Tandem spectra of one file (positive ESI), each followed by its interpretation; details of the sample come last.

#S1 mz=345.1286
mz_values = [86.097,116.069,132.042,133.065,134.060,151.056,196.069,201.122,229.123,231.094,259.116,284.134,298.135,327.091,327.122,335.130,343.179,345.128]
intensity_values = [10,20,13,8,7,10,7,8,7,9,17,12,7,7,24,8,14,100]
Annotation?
Tentative composition C14H21N2O8+. This spectrum alone may not be enough to confirm it. Eluted at 113 s.

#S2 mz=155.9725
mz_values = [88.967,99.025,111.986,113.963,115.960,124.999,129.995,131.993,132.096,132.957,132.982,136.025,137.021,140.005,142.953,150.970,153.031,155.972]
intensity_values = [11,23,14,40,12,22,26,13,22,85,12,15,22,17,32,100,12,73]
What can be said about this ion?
Reads as inorganic or metal-containing ion. This scan alone may not settle the call. Estimated probability 0.78. Eluted at 113 s.

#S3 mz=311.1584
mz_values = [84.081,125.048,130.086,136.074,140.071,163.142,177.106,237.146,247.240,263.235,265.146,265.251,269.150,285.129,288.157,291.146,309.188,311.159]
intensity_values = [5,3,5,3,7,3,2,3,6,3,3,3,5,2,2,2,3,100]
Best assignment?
Tentative composition C15H23N2O5+. This scan alone may not settle the call. Eluted at 114 s.

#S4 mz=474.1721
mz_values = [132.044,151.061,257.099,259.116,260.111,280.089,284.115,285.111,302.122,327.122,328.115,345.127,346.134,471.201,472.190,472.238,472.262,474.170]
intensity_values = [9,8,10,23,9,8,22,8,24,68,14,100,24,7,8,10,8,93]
label = ["C8H6NO+","","","","","","","","","","C14H14N7O3+","","C12H20N5O7+","","","","","C20H24N7O7+ precursor"]
Best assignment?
Tentatively Folinic acid, Nc1nc(=O)c2c([nH]1)NCC(CNc1ccc(C(=O)NC(CCC(=O)O)C(=O)O)cc1)N2C=O (C20H23N7O7, [M+H]+). Estimated probability 0.69. Eluted at 115 s.
Ranked candidates for C20H23N7O7 [M+H]+: Folinic acid, Nc1nc(=O)c2c([nH]1)NCC(CNc1ccc(C(=O)NC(CCC(=O)O)C(=O)O)cc1)N2C=O: 0.69; CN1C(=O)c2nc(N)nc(=O)n2CC1CNc1ccc(C(=O)NC(CCC(=O)O)C(=O)O)cc1: 0.05; 10-Formyltetrahydrofolate, Nc1nc2c(c(=O)[nH]1)NC(CN(C=O)c1ccc(C(=O)NC(CCC(=O)O)C(=O)O)cc1)CN2: 0.03; none of these: 0.23

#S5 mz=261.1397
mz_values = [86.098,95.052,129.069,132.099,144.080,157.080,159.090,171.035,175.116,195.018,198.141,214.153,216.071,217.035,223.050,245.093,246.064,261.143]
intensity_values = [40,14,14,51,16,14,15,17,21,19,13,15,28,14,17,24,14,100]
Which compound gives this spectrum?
Precursor loses C5H7NO3 to 132.099. Fragments with one fitting formula: 86.098 C5H12N+. Possible markers: 86.098 (leucine or isoleucine immonium). Eluted at 115 s.

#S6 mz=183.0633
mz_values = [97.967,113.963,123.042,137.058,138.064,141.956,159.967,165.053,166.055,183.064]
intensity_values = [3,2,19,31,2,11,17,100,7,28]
label = ["","","","C8H9O2+ loss of CH2O2","","","","C9H9O3+ loss of H2O","","C9H11O4+ precursor"]
Annotation?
Tentatively 3,5-Dihydroxyphenylpropionoic acid, O=C(O)CCc1cc(O)cc(O)c1 (C9H10O4, [M+H]+). This scan alone may not settle the call. Estimated probability 0.60. Eluted at 117 s.
Ranked candidates for C9H10O4 [M+H]+: 3,5-Dihydroxyphenylpropionoic acid, O=C(O)CCc1cc(O)cc(O)c1: 0.60; none of these: 0.40

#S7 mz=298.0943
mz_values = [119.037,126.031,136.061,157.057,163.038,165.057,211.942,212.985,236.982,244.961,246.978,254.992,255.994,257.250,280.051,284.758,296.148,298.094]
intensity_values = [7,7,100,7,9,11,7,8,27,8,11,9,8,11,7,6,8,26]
label = ["","","C5H6N5+","","","C6H13O3S+","","","","","","","","","","","","C11H16N5O3S+ precursor"]
Which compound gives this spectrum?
Tentatively 5'-methylthioadenosine, CSCC1OC(n2cnc3c(N)ncnc32)C(O)C1O (C11H15N5O3S, [M+H]+). This scan alone may not settle the call. Estimated probability 0.64. Eluted at 117 s.
Ranked candidates for C11H15N5O3S [M+H]+: 5'-methylthioadenosine, CSCC1OC(n2cnc3c(N)ncnc32)C(O)C1O: 0.64; none of these: 0.36

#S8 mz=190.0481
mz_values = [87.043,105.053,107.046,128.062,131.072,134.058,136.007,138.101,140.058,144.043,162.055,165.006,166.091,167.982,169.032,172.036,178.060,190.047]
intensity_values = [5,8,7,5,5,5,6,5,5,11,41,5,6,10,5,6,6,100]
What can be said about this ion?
Precursor loses H2O to 172.036, CO to 162.055, CH2O2 to 144.043. Ranked ion formulas (unconfirmed): C10H8NO3+, score 0.68. Top candidate: [M+H]+ of C10H7NO3. Under C10H8NO3+: fragments: 162.055 C9H8NO2+, 144.043 C9H6NO+, 134.058 C8H8NO+. Eluted at 121 s.

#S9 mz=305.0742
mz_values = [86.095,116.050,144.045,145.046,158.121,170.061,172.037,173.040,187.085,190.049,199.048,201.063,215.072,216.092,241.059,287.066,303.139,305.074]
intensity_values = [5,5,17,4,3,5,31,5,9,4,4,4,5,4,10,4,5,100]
label = ["","C8H6N+","C9H6NO+","","","C11H8NO+","","","C11H11N2O+","C10H8NO3+","","","C13H11O3+ loss of CH2N2O3","","C13H9N2O3+ loss of CH2O2 + H2O","C14H11N2O5+ loss of H2O","","C14H13N2O6+ precursor"]
What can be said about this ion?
Tentative composition C14H13N2O6+. This spectrum alone may not be enough to confirm it. Estimated probability 0.63. Eluted at 122 s.

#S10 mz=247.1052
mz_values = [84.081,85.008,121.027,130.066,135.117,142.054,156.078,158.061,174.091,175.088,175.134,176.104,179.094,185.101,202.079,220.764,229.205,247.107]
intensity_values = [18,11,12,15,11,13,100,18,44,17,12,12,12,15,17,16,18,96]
label = ["C5H10N+","","C7H5O2+","C9H8N+","C10H15+","","","C10H8NO+ loss of C3H7NO2","C11H12NO+ loss of C2H3NO2","C10H11N2O+ loss of C3H4O2","","","","","","","","C13H15N2O3+ precursor"]
What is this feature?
Tentative composition C13H15N2O3+. This scan alone may not settle the call. Estimated probability 0.85. Eluted at 122 s.
Ranked candidates for C13H14N2O3 [M+H]+: NC1CCc2cccc3c2N(C1=O)C(C(=O)O)C3: 0.11; Hyrtioreticulin C, CC1NC(C(=O)O)Cc2c[nH]c3ccc(O)c1c23: 0.03; none of these: 0.86

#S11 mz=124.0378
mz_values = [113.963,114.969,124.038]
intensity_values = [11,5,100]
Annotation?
Tentative composition C6H6NO2+. This scan alone may not settle the call. Eluted at 126 s.

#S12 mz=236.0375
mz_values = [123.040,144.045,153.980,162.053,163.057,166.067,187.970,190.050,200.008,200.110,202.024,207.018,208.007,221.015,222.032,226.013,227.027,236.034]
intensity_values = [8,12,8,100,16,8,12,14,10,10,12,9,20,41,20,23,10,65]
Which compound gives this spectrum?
Precursor loses C2H4 to 208.007. Eluted at 127 s.

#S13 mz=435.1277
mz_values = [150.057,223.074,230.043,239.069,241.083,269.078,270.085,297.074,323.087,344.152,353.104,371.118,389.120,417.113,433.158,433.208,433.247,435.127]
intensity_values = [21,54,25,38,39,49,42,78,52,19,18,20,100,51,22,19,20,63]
label = ["","C15H11O2+","","C15H11O3+","C15H13O3+","C16H13O4+","","C17H13O5+","","","C20H17O6+ loss of CH6O4","","C20H21O8+ loss of CH2O2","C21H21O9+ loss of H2O","","","","C21H23O10+ precursor"]
Identity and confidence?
Tentative composition C21H23O10+. Estimated probability 0.59. Eluted at 130 s.

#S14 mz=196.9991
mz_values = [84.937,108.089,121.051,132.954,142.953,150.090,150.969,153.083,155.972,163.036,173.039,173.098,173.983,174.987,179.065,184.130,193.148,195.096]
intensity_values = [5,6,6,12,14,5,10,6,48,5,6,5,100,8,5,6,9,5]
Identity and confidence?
Reads as inorganic or metal-containing ion. Estimated probability 0.80. Eluted at 133 s.

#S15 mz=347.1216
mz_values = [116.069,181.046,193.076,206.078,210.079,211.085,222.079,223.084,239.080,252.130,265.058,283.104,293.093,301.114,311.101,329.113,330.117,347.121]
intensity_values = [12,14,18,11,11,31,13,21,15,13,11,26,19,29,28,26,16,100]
label = ["C5H10NO2+","C4H9N2O6+","C13H9N2+","","","C13H11N2O+","","","C14H11N2O2+","","","","C17H13N2O3+ loss of 3 H2O","","C17H15N2O4+ loss of 2 H2O","C17H17N2O5+ loss of H2O","","C17H19N2O6+ precursor"]
Best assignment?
Tentative composition C17H19N2O6+. This scan alone may not settle the call. Estimated probability 0.88. Eluted at 138 s.
Ranked candidates for C17H18N2O6 [M+H]+: Nifedipine, COC(=O)C1=C(C)NC(C)=C(C(=O)OC)C1c1ccccc1[N+](=O)[O-]: 0.17; none of these: 0.83

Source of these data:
Source: Mus musculus
Mass spectrometer: maXis
Preparation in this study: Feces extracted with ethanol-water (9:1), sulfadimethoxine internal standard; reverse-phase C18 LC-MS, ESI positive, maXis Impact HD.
Health: NASH,lean, adenomas
Strain: C57Bl/6
Method: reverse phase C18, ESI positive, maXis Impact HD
Time: 11 months
Genotype: wild type
Antibiotics: none
Extract: ethanol-water (9:1)
Treatment: normal chow diet
Material: feces
Dataset: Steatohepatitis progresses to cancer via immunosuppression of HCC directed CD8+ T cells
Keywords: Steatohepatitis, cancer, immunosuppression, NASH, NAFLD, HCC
